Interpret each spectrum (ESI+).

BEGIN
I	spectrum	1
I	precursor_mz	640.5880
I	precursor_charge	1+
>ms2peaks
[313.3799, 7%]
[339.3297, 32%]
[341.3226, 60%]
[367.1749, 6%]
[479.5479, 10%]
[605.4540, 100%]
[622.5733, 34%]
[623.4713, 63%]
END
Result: Best ion formula, uncertain: C39H78NO5+. A better scan would help confirm this. Some main peaks are unassigned, so the spectrum may be mixed. RT 19.0 min.

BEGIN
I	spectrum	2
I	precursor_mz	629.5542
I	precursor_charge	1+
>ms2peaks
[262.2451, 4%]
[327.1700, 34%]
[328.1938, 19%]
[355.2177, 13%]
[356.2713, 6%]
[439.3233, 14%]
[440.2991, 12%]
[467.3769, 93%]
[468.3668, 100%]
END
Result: Best ion formula, uncertain: C37H74NO6+. What was isolated is the M+1 isotope of that ion. RT 18.3 min.

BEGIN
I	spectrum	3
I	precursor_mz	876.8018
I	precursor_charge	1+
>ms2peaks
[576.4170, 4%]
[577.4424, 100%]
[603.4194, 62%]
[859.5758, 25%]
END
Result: Best ion formula, uncertain: C55H106NO6+. Some main peaks are unassigned, so the spectrum may be mixed. RT 18.5 min.

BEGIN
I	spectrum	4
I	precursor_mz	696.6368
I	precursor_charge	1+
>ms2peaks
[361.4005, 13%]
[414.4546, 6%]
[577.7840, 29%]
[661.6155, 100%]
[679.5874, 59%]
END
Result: Reads as inorganic or metal-containing ion. RT 18.0 min.

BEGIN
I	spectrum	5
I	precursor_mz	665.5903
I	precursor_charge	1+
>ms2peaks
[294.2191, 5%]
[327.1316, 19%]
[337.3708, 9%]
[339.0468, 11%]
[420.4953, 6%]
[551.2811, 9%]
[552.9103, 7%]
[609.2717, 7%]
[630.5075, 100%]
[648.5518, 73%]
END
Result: Best ion formula, uncertain: C41H78NO5+. What was isolated is the M+1 isotope of that ion. RT 18.1 min.

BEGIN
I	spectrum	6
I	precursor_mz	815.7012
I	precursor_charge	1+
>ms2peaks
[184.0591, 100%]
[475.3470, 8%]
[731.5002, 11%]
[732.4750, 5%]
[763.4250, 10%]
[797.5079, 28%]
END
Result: Best ion formula, uncertain: C51H92NO6+. What was isolated is the M+1 isotope of that ion. RT 18.9 min.

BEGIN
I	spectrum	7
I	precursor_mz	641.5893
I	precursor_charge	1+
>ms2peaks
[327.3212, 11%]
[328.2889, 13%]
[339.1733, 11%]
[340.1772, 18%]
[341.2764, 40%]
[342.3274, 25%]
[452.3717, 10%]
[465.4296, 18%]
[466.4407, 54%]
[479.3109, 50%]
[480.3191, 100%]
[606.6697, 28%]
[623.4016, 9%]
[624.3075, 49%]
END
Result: Best ion formula, uncertain: C39H78NO5+. What was isolated is the M+1 isotope of that ion. RT 17.9 min.

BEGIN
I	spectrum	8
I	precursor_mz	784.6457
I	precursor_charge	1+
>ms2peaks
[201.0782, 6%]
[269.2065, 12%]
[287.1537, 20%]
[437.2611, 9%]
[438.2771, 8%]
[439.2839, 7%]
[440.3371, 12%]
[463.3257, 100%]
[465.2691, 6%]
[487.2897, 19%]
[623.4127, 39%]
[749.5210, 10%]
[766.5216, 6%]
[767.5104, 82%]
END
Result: Best ion formula, uncertain: C49H86NO6+. RT 19.4 min.

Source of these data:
Organism: Mus musculus
MS platform: LTQ-FT Thermo Scientific
Sample: treatment: fed high-fat diet; genotype: wild type; method: phospholipid positive mode LC-MS, FT-ICR; material: hepatocyte lipid droplets
Project: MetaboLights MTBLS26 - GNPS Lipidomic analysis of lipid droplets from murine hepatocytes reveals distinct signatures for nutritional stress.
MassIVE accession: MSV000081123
